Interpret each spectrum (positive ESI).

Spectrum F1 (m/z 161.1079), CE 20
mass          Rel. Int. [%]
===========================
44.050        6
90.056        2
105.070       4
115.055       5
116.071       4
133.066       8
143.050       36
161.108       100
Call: Tentative composition C10H13N2+.

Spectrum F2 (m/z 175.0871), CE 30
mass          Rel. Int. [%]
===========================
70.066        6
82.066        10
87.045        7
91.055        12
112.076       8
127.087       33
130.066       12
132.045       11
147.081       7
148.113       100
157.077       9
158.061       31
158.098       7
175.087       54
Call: Tentative composition C10H11N2O+.

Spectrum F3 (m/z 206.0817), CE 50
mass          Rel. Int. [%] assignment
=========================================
58.066        30            C3H8N+
76.076        68
118.066       44            C8H8N+ (loss of C3H4O3)
120.082       41            C8H10N+ (loss of C3H2O3)
132.082       35            C9H10N+ (loss of C2H2O3)
146.061       45            C9H8NO+ (loss of C2H4O2)
147.064       72
160.077       59            C10H10NO+ (loss of CH2O2)
162.092       31            C10H12NO+ (loss of CO2)
164.072       36            C9H10NO2+ (loss of C2H2O)
178.087       74            C10H12NO2+ (loss of CO)
188.035       82
188.072       46            C11H10NO2+ (loss of H2O)
206.083       100           C11H12NO3+ (precursor)
Call: Tentative composition C11H12NO3+. Confidence 0.89.

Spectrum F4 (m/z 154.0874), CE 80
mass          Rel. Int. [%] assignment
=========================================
43.018        15            C2H3O+
55.018        8             C3H3O+ (loss of C5H9NO)
55.055        79            C4H7+ (loss of C4H5NO2)
67.055        9             C5H7+ (loss of C3H5NO2)
68.050        12            C4H6N+ (loss of C4H6O2)
70.066        13            C4H8N+ (loss of C4H4O2)
72.081        22            C4H10N+ (loss of C4H2O2)
80.050        10            C5H6N+ (loss of C3H6O2)
83.050        49            C5H7O+ (loss of C3H5NO)
84.081        50            C5H10N+ (loss of C3H2O2)
95.061        100
98.078        47
100.076       11            C5H10NO+ (loss of C3H2O)
126.093       42            C7H12NO+ (loss of CO)
Call: The ion is C8H12NO2+. Confidence 0.92.

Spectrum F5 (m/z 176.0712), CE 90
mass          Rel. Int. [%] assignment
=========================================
43.018        14            C2H3O+
55.055        18            C4H7+
70.066        13
78.034        22            C5H4N+ (loss of C5H6O2)
79.055        18            C6H7+ (loss of C4H3NO2)
91.055        37            C7H7+ (loss of C3H3NO2)
96.045        100           C5H6NO+ (loss of C5H4O)
103.055       18            C8H7+ (loss of C2H3NO2)
105.045       11
118.066       19            C8H8N+ (loss of C2H2O2)
120.082       11            C8H10N+ (loss of C2O2)
130.066       24            C9H8N+ (loss of CH2O2)
132.082       15            C9H10N+ (loss of CO2)
148.051       24
Call: C10H10NO2+; most likely C10H9NO2 as [M+H]+. No structure assigned. Confidence 0.77.

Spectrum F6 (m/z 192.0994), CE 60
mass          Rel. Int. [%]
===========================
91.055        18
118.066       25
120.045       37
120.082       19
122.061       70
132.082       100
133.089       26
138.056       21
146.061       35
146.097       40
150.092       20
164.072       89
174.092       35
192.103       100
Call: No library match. No confident formula. Fragments with one fitting formula: 122.061 C7H8NO+, 120.082 C8H10N+, 118.066 C8H8N+. Often a marker: 120.082 (phenylalanine immonium); isomers are possible.

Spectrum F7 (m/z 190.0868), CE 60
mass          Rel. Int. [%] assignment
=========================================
55.018        25            C3H3O+
91.055        8             C7H7+ (loss of C4H5NO2)
105.071       3
106.074       4
117.071       4             C9H9+ (loss of C2H3NO2)
118.066       4             C8H8N+ (loss of C3H4O2)
120.081       5             C8H10N+ (loss of C3H2O2)
120.090       3
130.066       100           C9H8N+ (loss of C2H4O2)
144.082       15            C10H10N+ (loss of CH2O2)
147.069       3
162.092       5             C10H12NO+ (loss of CO)
172.077       4
190.088       11            C11H12NO2+ (precursor)
Call: Tentatively Indole-3-propionic acid, O=C(O)CCc1c[nH]c2ccccc12 (C11H11NO2, [M+H]+). Likely class: Indoles and derivatives. Confidence 0.54.
Ranked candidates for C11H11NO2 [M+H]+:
Indole-3-propionic acid, O=C(O)CCc1c[nH]c2ccccc12: 0.54
none of these: 0.46

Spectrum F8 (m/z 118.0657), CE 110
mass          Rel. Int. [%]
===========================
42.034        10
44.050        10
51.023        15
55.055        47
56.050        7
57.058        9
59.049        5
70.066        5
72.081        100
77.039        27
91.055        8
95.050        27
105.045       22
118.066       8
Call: Tentative composition C8H8N+. The call may need more than this one scan. Much of the strong signal is not assigned to this ion.

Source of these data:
MS platform: Thermo Orbitrap Exploris 480
Study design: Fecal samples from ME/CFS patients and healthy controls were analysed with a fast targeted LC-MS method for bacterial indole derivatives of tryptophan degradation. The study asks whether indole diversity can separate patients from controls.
Sample metadata: material: feces; extract: 50% methanol, C18 solid phase extraction; clinical group: healthy control; chromatography: Reversed phase; CORTECS UPLC T3 (50 x 2.1mm, 1.6um); condition: Control
Title: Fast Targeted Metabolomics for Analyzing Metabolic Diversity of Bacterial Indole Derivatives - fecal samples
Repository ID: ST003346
